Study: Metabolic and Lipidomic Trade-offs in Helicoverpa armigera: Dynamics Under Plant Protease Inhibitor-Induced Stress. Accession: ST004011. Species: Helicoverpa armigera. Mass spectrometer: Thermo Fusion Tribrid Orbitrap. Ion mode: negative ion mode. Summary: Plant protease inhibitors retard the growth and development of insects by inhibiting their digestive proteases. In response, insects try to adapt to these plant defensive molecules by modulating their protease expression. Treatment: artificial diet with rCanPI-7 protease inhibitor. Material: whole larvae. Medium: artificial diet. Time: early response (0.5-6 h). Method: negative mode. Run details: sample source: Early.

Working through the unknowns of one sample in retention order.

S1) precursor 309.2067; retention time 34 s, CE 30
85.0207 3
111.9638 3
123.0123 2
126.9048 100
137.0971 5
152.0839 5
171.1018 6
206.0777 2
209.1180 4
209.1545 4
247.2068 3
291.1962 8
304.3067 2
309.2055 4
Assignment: Composition C18H29O4-; not identified further. This scan alone may not settle the call. Much of the strong signal is not assigned to this ion.

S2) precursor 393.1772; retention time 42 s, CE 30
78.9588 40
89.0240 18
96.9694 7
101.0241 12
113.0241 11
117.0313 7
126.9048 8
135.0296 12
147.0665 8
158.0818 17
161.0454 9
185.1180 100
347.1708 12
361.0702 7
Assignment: Tentative composition C17H29O10-. Confidence 0.51.
Peak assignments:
- 347.1708 C16H27O8- (CH2O2 lost)
- 185.1180 C10H17O3-
- 161.0454 C6H9O5-
- 147.0665 C6H11O4-
- 135.0296 C4H7O5-
- 113.0241 C5H5O3-
- 101.0241 C4H5O3-
- 89.0240 C3H5O3-

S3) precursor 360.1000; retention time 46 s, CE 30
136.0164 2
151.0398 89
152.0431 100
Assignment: Composition C15H19O10-; not identified further. The selected precursor is its M+1 isotope peak.

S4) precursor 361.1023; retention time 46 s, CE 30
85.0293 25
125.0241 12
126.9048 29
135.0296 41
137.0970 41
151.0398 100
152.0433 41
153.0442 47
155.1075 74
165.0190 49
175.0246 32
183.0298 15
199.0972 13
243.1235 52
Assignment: Formula candidates: C10H22N2O10P- 0.11. The spectrum may be mixed.

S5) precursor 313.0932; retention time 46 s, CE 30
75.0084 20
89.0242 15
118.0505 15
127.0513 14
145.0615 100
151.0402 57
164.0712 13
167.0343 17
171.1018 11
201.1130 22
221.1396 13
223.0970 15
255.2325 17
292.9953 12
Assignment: Composition C14H17O8-; not identified further. Another ion of the same compound would help confirm this.

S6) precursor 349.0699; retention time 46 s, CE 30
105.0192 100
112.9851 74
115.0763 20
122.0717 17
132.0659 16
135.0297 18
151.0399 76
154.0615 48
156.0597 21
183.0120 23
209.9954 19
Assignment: Tentative composition C14H18ClO8-. This scan alone may not settle the call.

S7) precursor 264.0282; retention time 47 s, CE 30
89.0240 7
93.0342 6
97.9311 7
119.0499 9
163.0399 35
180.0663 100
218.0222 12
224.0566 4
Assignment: Mass differences fit CH2O2 to 218.0222. Formula candidates: C9H11ClNO6- 0.48.

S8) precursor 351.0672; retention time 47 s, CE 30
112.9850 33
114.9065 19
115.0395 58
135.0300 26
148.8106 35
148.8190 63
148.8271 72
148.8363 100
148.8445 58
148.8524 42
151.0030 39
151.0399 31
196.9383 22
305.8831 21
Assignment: Likely inorganic or metal-containing ion. Confidence 0.65.

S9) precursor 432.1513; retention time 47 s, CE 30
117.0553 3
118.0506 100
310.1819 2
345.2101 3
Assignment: Tentative composition C18H26NO11-. Confidence 0.67.
Peak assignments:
- 118.0506 C4H8NO3-

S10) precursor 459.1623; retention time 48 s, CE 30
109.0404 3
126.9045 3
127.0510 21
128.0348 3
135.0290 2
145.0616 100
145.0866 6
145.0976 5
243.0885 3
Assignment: Formula candidates: C19H27N2O11- 0.78; C20H31N2O6S2- 0.09. If C19H27N2O11-: assigned ions: 145.0976 C6H13N2O2-, 145.0866 C7H13O3-, 145.0616 C5H9N2O3-, 127.0510 C5H7N2O2-.

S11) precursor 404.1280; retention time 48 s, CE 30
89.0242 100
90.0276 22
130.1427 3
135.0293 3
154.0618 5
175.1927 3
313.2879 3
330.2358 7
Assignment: Composition C17H23O11-; not identified further. The selected precursor is its M+1 isotope peak. Confidence 0.91.

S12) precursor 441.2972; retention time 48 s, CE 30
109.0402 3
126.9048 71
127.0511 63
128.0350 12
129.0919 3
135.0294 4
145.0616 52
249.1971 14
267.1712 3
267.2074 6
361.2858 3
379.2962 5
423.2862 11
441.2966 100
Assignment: Ion C23H41N2O6-, likely [M-H]- of C23H42N2O6; structure open. Class: Carboxylic acids and derivatives. Confidence 1.00.
Peak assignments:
- 441.2966 C23H41N2O6- precursor
- 423.2862 C23H39N2O5- (H2O lost)
- 379.2962 C22H39N2O3- (CH2O3 lost)
- 267.2074 C15H27N2O2- (C8H14O4 lost)
- 249.1971 C15H25N2O- (C8H16O5 lost)
- 145.0616 C5H9N2O3-
- 135.0294 C4H7O5-
- 128.0350 C5H6NO3-
- 127.0511 C5H7N2O2-
- 109.0402 C5H5N2O-

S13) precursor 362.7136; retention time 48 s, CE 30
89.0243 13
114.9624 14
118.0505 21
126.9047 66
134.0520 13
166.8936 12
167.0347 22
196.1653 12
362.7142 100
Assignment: Likely inorganic or metal-containing ion. This scan alone may not settle the call. Confidence 0.78. The spectrum may be mixed.

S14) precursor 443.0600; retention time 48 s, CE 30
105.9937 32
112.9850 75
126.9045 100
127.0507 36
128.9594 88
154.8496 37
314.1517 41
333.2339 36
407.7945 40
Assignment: Likely inorganic or metal-containing ion. Confidence 0.65. The spectrum may be mixed.

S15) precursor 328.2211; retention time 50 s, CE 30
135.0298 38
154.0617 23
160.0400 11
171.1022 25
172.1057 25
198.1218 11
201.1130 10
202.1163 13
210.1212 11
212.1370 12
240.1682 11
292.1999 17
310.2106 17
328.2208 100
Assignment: Composition C18H31O5-; not identified further. The selected precursor is its M+1 isotope peak.

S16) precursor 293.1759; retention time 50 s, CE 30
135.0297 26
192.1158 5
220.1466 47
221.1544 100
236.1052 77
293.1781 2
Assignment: Formula candidates: C17H25O4- 0.83. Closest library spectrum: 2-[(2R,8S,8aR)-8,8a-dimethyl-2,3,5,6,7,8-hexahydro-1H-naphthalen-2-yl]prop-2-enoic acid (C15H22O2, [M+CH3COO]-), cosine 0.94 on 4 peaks; too weak to name it.

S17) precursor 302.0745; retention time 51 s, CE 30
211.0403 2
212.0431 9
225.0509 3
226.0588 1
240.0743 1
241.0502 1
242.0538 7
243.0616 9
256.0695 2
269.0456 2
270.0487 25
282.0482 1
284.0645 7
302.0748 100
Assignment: Composition C16H13O6-; not identified further. The selected precursor is its M+1 isotope peak.

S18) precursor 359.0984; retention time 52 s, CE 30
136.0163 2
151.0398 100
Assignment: [M+HCOO]- of C14H18O8; a weak lead is COC(=O)c1ccc(OC2OC(CO)C(O)C(O)C2O)cc1 or something close to it. Class: Organooxygen compounds. Confidence 0.66.
Ranked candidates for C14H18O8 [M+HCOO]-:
- COC(=O)c1ccc(OC2OC(CO)C(O)C(O)C2O)cc1: 66%
- not listed: 34%
Peak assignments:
- 151.0398 C8H7O3-

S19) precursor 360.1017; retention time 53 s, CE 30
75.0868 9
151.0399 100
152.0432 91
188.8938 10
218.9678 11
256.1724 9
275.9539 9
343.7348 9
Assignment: Composition C15H19O10-; not identified further. The selected precursor is its M+1 isotope peak.

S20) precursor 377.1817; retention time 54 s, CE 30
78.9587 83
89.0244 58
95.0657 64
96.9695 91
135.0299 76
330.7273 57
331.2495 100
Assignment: Composition C17H29O9-; not identified further. This scan alone may not settle the call. Much of the strong signal is not assigned to this ion.

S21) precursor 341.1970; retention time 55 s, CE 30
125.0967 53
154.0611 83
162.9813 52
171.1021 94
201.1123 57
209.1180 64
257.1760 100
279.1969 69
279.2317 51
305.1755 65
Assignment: Tentative composition C18H29O6-. Confidence 0.51.
Peak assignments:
- 305.1755 C18H25O4- (2 H2O lost)
- 279.1969 C17H27O3- (CH2O3 lost)
- 257.1760 C14H25O4- (C4H4O2 lost)
- 209.1180 C12H17O3- (C6H12O3 lost)
- 201.1123 C10H17O4- (C8H12O2 lost)
- 171.1021 C9H15O3- (C9H14O3 lost)
- 125.0967 C8H13O-

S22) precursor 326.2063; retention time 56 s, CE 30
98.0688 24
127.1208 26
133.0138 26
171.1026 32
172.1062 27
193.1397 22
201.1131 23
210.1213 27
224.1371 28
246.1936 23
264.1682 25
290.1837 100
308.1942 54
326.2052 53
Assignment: Tentative composition C18H29O5-. The selected precursor is its M+1 isotope peak.

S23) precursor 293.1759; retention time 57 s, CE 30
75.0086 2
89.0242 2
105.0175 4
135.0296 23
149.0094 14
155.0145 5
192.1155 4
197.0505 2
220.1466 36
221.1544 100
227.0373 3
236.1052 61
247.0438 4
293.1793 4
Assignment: Formula candidates: C17H25O4- 0.86. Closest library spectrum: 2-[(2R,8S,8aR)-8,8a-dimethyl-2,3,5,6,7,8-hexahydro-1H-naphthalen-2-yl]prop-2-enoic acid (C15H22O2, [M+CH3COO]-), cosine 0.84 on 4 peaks; too weak to name it.

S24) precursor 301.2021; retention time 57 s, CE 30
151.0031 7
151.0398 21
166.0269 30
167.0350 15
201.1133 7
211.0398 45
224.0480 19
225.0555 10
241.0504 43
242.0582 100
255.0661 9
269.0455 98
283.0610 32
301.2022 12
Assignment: Tentative composition C16H29O5-. This scan alone may not settle the call. The spectrum may be mixed.

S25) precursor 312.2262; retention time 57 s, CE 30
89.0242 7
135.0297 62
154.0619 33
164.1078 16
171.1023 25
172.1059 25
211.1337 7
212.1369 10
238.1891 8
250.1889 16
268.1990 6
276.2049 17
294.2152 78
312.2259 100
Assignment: Composition C18H31O4-; not identified further. The selected precursor is its M+1 isotope peak.

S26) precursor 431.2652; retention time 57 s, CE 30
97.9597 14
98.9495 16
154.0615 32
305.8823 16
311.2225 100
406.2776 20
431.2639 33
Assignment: Tentative composition C22H39O8-. Confidence 0.72.
Ranked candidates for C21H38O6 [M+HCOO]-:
- 6-deoxyerythronolide B, CCC1OC(=O)C(C)C(O)C(C)C(O)C(C)CC(C)C(=O)C(C)C(O)C1C: 12%
- not listed: 88%
Peak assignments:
- 431.2639 C22H39O8- precursor
- 311.2225 C18H31O4- (C4H8O4 lost)

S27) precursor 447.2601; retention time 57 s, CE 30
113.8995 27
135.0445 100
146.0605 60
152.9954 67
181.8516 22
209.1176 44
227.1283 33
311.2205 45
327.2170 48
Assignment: Composition C22H39O9-; not identified further. This scan alone may not settle the call. Confidence 0.94. The spectrum may be mixed.
Peak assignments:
- 327.2170 C18H31O5- (C4H8O4 lost)
- 227.1283 C12H19O4-
- 209.1176 C12H17O3-
- 135.0445 C8H7O2-

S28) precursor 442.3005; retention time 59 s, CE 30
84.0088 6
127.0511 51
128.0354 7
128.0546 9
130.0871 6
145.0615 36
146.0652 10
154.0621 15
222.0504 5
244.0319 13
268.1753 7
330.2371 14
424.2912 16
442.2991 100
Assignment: Ion C23H41N2O6-, likely [M-H]- of C23H42N2O6; structure open. Class: Carboxylic acids and derivatives. The selected precursor is its M+1 isotope peak. Confidence 0.93.

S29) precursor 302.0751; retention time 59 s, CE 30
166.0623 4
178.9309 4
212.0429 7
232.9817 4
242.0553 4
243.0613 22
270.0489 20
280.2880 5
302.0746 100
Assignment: Composition C16H13O6-; not identified further. The selected precursor is its M+1 isotope peak.
